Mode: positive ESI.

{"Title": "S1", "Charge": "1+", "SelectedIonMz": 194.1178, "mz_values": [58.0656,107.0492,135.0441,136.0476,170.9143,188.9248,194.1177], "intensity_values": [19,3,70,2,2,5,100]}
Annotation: Tentatively (4-carboxyphenyl)methyl-trimethylazanium, C[N+](C)(C)Cc1ccc(C(=O)O)cc1 (C11H16NO2, [M]+). (p = 0.58). Observed at 69 s.
Fragment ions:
- 194.1177 precursor
- 135.0441 C8H7O2+ (C3H9N lost)
- 107.0492 C7H7O+ (C4H9NO lost)
- 58.0656 C3H8N+
Candidates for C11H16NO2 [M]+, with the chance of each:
- (4-carboxyphenyl)methyl-trimethylazanium, C[N+](C)(C)Cc1ccc(C(=O)O)cc1 (0.58)
- (3-carboxyphenyl)methyl-trimethylazanium, C[N+](C)(C)Cc1cccc(C(=O)O)c1 (0.06)
- something else (0.36)

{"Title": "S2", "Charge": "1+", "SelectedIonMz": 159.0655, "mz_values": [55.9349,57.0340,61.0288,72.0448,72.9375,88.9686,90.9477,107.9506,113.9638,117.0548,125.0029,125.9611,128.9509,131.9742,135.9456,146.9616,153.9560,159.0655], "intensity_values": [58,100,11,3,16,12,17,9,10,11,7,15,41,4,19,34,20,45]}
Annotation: Best ion formula, uncertain: C7H11O4+. Observed at 77 s.

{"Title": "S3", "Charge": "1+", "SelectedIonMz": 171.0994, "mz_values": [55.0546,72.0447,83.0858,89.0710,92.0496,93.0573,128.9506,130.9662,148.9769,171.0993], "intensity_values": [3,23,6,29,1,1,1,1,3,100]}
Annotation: No annotation. Observed at 81 s.

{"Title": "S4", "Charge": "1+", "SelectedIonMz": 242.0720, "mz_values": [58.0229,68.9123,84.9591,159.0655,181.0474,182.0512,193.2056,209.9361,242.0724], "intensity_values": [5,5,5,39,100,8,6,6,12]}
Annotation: [M+Na]+ of C9H14O6; probably triacetin, CC(=O)OCC(COC(C)=O)OC(C)=O or a near isomer. The selected precursor is its M+1 isotope peak. (p = 0.76). Observed at 93 s.

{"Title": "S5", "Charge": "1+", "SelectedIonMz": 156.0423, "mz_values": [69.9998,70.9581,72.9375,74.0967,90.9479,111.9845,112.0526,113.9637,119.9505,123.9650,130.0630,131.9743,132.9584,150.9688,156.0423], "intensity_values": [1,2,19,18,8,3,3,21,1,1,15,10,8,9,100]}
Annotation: Neutral losses: CO2 to 112.0526. Observed at 97 s.

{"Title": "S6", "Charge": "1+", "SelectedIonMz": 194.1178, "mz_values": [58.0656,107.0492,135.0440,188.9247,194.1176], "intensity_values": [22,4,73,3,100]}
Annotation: Tentatively (4-carboxyphenyl)methyl-trimethylazanium, C[N+](C)(C)Cc1ccc(C(=O)O)cc1 (C11H16NO2, [M]+). (p = 0.58). Observed at 99 s.
Fragment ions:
- 194.1176 precursor
- 135.0440 C8H7O2+ (C3H9N lost)
- 107.0492 C7H7O+ (C4H9NO lost)
- 58.0656 C3H8N+
Candidates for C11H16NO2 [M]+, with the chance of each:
- (4-carboxyphenyl)methyl-trimethylazanium, C[N+](C)(C)Cc1ccc(C(=O)O)cc1 (0.58)
- (3-carboxyphenyl)methyl-trimethylazanium, C[N+](C)(C)Cc1cccc(C(=O)O)c1 (0.06)
- something else (0.36)

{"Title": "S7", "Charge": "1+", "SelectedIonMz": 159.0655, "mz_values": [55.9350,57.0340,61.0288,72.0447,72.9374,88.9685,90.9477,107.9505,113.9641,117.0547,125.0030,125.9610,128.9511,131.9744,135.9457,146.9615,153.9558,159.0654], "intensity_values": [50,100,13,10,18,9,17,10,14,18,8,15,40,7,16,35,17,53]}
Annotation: Best ion formula, uncertain: C7H11O4+. Observed at 107 s.

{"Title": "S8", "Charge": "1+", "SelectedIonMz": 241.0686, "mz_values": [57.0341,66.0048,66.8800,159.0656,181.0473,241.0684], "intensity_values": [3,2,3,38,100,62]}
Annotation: [M+Na]+ of C9H14O6, probably triacetin, CC(=O)OCC(COC(C)=O)OC(C)=O. (p = 0.78). Observed at 123 s.
Fragment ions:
- 241.0684 precursor
- 181.0473 C7H10NaO4+ (C2H4O2 lost)
- 159.0656 C7H11O4+ (C2H3NaO2 lost)
Candidates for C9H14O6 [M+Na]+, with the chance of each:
- triacetin, CC(=O)OCC(COC(C)=O)OC(C)=O (0.78)
- something else (0.22)

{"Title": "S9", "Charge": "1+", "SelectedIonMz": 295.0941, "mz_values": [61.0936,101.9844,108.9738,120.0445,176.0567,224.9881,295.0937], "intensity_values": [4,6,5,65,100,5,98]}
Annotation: The ion is C14H11N6O2+. Class: Pteridines and derivatives. (p = 0.91). Observed at 128 s.
Fragment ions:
- 295.0937 precursor
- 176.0567 C7H6N5O+
- 120.0445 C7H6NO+
Candidates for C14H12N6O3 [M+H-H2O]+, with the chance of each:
- Pteroic acid, Nc1nc(O)c2nc(CNc3ccc(C(=O)O)cc3)cnc2n1 (0.30)
- something else (0.70)

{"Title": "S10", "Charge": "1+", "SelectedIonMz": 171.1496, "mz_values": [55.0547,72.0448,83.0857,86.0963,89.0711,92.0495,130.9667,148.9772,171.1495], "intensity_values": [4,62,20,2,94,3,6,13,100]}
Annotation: C9H19N2O+; most likely C9H18N2O as [M+H]+. No structure assigned. (p = 0.90). Observed at 129 s.
Fragment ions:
- 171.1495 precursor
- 89.0711 C3H9N2O+ (C6H10 lost)
- 83.0857 C6H11+ (C3H8N2O lost)
- 72.0448 C3H6NO+ (C6H13N lost)
Candidates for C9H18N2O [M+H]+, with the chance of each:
- 3-Cyclohexyl-1,1-dimethylurea, CN(C)C(=O)NC1CCCCC1 (0.28)
- something else (0.72)

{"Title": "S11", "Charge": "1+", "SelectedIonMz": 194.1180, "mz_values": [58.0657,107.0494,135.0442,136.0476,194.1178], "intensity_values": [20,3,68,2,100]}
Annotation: Tentatively (4-carboxyphenyl)methyl-trimethylazanium, C[N+](C)(C)Cc1ccc(C(=O)O)cc1 (C11H16NO2, [M]+). (p = 0.58). Observed at 130 s.
Fragment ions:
- 194.1178 precursor
- 135.0442 C8H7O2+ (C3H9N lost)
- 107.0494 C7H7O+ (C4H9NO lost)
- 58.0657 C3H8N+
Candidates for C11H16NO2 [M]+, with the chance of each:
- (4-carboxyphenyl)methyl-trimethylazanium, C[N+](C)(C)Cc1ccc(C(=O)O)cc1 (0.58)
- (3-carboxyphenyl)methyl-trimethylazanium, C[N+](C)(C)Cc1cccc(C(=O)O)c1 (0.06)
- something else (0.36)

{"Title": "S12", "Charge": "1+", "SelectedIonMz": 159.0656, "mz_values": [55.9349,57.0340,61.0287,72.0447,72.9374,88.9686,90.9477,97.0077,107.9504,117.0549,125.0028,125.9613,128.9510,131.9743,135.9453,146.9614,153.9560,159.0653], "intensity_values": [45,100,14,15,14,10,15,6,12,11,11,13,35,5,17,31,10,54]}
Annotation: Best ion formula, uncertain: C7H11O4+. Observed at 138 s.

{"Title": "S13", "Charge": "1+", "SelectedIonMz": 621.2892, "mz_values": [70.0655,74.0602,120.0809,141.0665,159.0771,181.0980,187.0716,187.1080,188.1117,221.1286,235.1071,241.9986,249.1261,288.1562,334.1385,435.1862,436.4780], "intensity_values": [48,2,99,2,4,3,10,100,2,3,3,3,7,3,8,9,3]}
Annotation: Best ion formula, uncertain: C28H41N6O10+. (p = 0.69). Observed at 139 s.
Fragment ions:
- 435.1862 C20H27N4O7+
- 187.1080 C8H15N2O3+
- 187.0716 C7H11N2O4+
- 120.0809 C8H10N+
- 70.0655 C4H8N+

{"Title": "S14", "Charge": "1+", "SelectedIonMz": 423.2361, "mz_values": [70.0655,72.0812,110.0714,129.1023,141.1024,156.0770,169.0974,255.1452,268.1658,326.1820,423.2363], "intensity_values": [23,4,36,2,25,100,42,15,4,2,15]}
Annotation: C19H31N6O5+; most likely C19H30N6O5 as [M+H]+. No structure assigned. Class: Polypeptides. (p = 0.87). Observed at 145 s.
Fragment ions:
- 423.2363 precursor
- 255.1452 C11H19N4O3+
- 169.0974 C8H13N2O2+
- 156.0770 C6H10N3O2+
- 141.1024 C7H13N2O+
- 110.0714 C5H8N3+
- 70.0655 C4H8N+
Candidates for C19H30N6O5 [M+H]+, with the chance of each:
- CC(NC(=O)C1CCCN1)C(=O)NC(C(=O)NC(Cc1cnc[nH]1)C(=O)O)C(C)C (in silico) (0.13)
- CC(N)C(=O)N1CCCC1C(=O)NC(C(=O)NC(Cc1cnc[nH]1)C(=O)O)C(C)C (in silico) (0.08)
- something else (0.79)

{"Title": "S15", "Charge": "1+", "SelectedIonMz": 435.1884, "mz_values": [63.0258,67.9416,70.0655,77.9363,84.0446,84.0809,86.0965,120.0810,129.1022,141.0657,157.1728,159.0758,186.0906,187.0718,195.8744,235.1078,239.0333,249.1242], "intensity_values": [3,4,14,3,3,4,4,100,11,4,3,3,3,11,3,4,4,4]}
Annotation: Best ion formula, uncertain: C17H31N4O7S+. This scan alone may not settle the call. (p = 0.52). Observed at 147 s.
Fragment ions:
- 249.1242 C13H17N2O3+
- 187.0718 C7H11N2O4+
- 141.0657 C6H9N2O2+
- 129.1022 C6H13N2O+
- 120.0810 C8H10N+
- 86.0965 C5H12N+
- 70.0655 C4H8N+

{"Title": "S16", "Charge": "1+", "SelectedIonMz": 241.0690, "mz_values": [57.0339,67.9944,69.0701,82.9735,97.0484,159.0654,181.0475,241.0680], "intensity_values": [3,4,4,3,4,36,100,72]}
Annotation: [M+Na]+ of C9H14O6, probably triacetin, CC(=O)OCC(COC(C)=O)OC(C)=O. Class: Glycerolipids. (p = 0.78). Observed at 153 s.
Fragment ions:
- 241.0680 precursor
- 181.0475 C7H10NaO4+ (C2H4O2 lost)
- 159.0654 C7H11O4+ (C2H3NaO2 lost)
Candidates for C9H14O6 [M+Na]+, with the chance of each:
- triacetin, CC(=O)OCC(COC(C)=O)OC(C)=O (0.78)
- something else (0.22)

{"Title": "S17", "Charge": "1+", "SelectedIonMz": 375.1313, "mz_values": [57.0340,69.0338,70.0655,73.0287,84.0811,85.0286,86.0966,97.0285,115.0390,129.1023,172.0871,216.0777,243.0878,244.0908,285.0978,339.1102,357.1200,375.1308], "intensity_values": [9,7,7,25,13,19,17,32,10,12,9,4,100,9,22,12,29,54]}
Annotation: C17H19N4O6+; most likely C17H18N4O6 as [M+H]+. No structure assigned. (p = 0.97). Observed at 155 s.
Fragment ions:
- 375.1308 precursor
- 357.1200 C17H17N4O5+ (H2O lost)
- 339.1102 C17H15N4O4+ (2 H2O lost)
- 285.0978 C14H13N4O3+ (C3H6O3 lost)
- 243.0878 C12H11N4O2+
- 216.0777 C11H10N3O2+
- 172.0871 C10H10N3+
- 129.1023 C6H13N2O+
- 115.0390 C5H7O3+
- 97.0285 C5H5O2+
- 86.0966 C5H12N+
- 85.0286 C4H5O2+
- 84.0811 C5H10N+
- 73.0287 C3H5O2+
- 70.0655 C4H8N+
- 69.0338 C4H5O+
- 57.0340 C3H5O+
Candidates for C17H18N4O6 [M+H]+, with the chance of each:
- Vitamin B2 aldehyde, Cc1cc2nc3c(=O)[nH]c(=O)nc-3n(CC(O)C(O)C(O)C=O)c2cc1C (0.30)
- Cc1cc2nc3c(=O)[nH]c(=O)nc-3n(CC3OC(O)C(O)C3O)c2cc1C (0.14)
- something else (0.56)

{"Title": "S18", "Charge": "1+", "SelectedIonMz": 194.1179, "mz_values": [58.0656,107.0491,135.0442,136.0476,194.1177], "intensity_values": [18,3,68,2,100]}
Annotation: Tentatively (4-carboxyphenyl)methyl-trimethylazanium, C[N+](C)(C)Cc1ccc(C(=O)O)cc1 (C11H16NO2, [M]+). (p = 0.58). Observed at 160 s.
Fragment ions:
- 194.1177 precursor
- 135.0442 C8H7O2+ (C3H9N lost)
- 107.0491 C7H7O+ (C4H9NO lost)
- 58.0656 C3H8N+
Candidates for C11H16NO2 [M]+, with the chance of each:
- (4-carboxyphenyl)methyl-trimethylazanium, C[N+](C)(C)Cc1ccc(C(=O)O)cc1 (0.58)
- (3-carboxyphenyl)methyl-trimethylazanium, C[N+](C)(C)Cc1cccc(C(=O)O)c1 (0.06)
- something else (0.36)

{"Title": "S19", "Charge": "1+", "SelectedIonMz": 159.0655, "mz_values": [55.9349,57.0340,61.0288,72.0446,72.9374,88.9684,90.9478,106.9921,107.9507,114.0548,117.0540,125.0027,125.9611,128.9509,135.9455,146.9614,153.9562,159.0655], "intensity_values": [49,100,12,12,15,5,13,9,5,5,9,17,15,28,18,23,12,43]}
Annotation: Best ion formula, uncertain: C7H11O4+. Observed at 169 s.

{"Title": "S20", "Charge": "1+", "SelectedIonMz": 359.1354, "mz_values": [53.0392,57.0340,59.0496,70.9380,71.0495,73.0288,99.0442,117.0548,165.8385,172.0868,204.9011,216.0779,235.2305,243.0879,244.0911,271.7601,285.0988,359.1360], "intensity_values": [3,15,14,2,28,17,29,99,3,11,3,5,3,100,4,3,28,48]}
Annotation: [M+H]+ of C17H18N4O5; a weak lead is CC(=O)C(O)C(O)Cn1c2nc(=O)[nH]c(=O)c-2nc2cc(C)c(C)cc21 or something close to it. (p = 0.50). Observed at 172 s.
Fragment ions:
- 359.1360 precursor
- 285.0988 C14H13N4O3+ (C3H6O2 lost)
- 243.0879 C12H11N4O2+
- 172.0868 C10H10N3+
- 117.0548 C5H9O3+
- 99.0442 C5H7O2+
- 73.0288 C3H5O2+
- 71.0495 C4H7O+
- 59.0496 C3H7O+
- 57.0340 C3H5O+
Candidates, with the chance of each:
- CC(=O)C(O)C(O)Cn1c2nc(=O)[nH]c(=O)c-2nc2cc(C)c(C)cc21 as [M+H]+ (0.17)
- Cc1cc2nc3c(=O)[nH]c(=O)nc-3n(CC3OCC(O)C3O)c2cc1C as [M+H]+ (0.15)
- Riboflavin, Cc1cc2nc3c(=O)[nH]c(=O)nc-3n(CC(O)C(O)C(O)CO)c2cc1C as [M+H-H2O]+ (0.05)
- Cc1cc2nc3c(=O)[nH]c(=O)nc-3n(CC(O)C3COCO3)c2cc1C as [M+H]+ (0.04)
- something else (0.59)

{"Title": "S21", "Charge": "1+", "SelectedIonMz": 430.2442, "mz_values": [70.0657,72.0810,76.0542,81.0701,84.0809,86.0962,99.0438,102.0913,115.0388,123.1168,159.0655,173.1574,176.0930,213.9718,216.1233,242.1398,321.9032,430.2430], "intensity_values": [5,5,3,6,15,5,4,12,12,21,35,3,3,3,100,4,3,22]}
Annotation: [M+H]+ of C21H35NO8, probably COC(=O)CCC(=O)OCCN1C(C)(C)CC(OC(=O)CCC(=O)OC)CC1(C)C. (p = 0.77). Observed at 183 s.
Fragment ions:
- 430.2430 precursor
- 242.1398 C12H20NO4+
- 216.1233 C10H18NO4+
- 159.0655 C7H11O4+ (*CCOC(=O)CCC(=O)OC)
- 123.1168 C9H15+
- 115.0388 C5H7O3+ (*C(=O)CCC(=O)OC)
- 102.0913 C5H12NO+
- 99.0438 C5H7O2+
- 86.0962 C5H12N+
- 84.0809 C5H10N+ tetrahydropyridinium (piperidine type)
- 81.0701 C6H9+
- 72.0810 C4H10N+
- 70.0657 C4H8N+
Candidates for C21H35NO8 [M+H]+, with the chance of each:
- COC(=O)CCC(=O)OCCN1C(C)(C)CC(OC(=O)CCC(=O)OC)CC1(C)C (0.77)
- something else (0.23)

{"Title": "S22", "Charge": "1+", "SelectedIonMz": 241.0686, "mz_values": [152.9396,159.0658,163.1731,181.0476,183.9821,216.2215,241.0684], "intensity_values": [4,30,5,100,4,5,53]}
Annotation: Tentatively triacetin, CC(=O)OCC(COC(C)=O)OC(C)=O (C9H14O6, [M+Na]+). (p = 0.62). Observed at 184 s.
Fragment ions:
- 241.0684 precursor
- 181.0476 C7H10NaO4+ (C2H4O2 lost)
- 159.0658 C7H11O4+ (C2H3NaO2 lost)
Candidates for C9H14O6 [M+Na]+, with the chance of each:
- triacetin, CC(=O)OCC(COC(C)=O)OC(C)=O (0.62)
- dimethyl 3-acetyloxypentanedioate, COC(=O)CC(CC(=O)OC)OC(C)=O (0.04)
- something else (0.34)

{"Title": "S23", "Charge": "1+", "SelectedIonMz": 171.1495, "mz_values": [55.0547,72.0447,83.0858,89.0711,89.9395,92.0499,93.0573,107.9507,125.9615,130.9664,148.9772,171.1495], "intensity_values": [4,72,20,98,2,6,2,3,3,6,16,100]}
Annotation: C9H19N2O+; most likely C9H18N2O as [M+H]+. No structure assigned. (p = 0.89). Observed at 189 s.
Fragment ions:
- 171.1495 precursor
- 92.0499 C6H6N+ (C3H13NO lost)
- 89.0711 C3H9N2O+ (C6H10 lost)
- 83.0858 C6H11+ (C3H8N2O lost)
- 72.0447 C3H6NO+ (C6H13N lost)
- 55.0547 C4H7+
Candidates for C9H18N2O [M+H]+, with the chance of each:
- 3-Cyclohexyl-1,1-dimethylurea, CN(C)C(=O)NC1CCCCC1 (0.28)
- something else (0.72)

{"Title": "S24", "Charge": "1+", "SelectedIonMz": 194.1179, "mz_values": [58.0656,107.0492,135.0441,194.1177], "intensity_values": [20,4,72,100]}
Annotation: Tentatively (4-carboxyphenyl)methyl-trimethylazanium, C[N+](C)(C)Cc1ccc(C(=O)O)cc1 (C11H16NO2, [M]+). (p = 0.58). Observed at 191 s.
Fragment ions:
- 194.1177 precursor
- 135.0441 C8H7O2+ (C3H9N lost)
- 107.0492 C7H7O+ (C4H9NO lost)
- 58.0656 C3H8N+
Candidates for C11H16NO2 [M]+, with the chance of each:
- (4-carboxyphenyl)methyl-trimethylazanium, C[N+](C)(C)Cc1ccc(C(=O)O)cc1 (0.58)
- (3-carboxyphenyl)methyl-trimethylazanium, C[N+](C)(C)Cc1cccc(C(=O)O)c1 (0.06)
- something else (0.36)

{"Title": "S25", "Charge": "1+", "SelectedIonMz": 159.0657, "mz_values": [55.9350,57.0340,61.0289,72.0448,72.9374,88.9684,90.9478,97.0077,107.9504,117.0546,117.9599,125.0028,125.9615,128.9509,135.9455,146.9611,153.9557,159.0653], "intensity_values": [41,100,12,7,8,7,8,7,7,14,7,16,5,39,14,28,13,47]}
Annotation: Best ion formula, uncertain: C7H11O4+. Observed at 199 s.

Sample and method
Organism or sample type: Mus musculus
Mass spectrometer: Q Exactive
Sample metadata: material: liver; extract: methanol-water (1:1); method: reverse phase C18, positive ESI, Q Exactive
Title: ABX 3D Mouse Plates 1-16
Repository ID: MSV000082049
